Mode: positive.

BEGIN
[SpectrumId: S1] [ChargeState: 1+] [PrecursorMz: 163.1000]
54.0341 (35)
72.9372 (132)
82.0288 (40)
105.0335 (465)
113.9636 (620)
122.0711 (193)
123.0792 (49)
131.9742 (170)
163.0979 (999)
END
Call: By mass alone: 54.0341 C3H4N+. RT = 9.5 min

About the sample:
Sample origin: Mus musculus
Acquired on: Q Exactive
Preparation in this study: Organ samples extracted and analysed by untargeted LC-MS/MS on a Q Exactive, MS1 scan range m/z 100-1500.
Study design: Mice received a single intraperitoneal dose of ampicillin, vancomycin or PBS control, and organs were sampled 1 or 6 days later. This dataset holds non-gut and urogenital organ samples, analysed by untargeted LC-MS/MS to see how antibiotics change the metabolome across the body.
Sex: female
Material: brain
Dataset: ABX 3D Mouse Plates 22-28
Keywords: 3DMouse
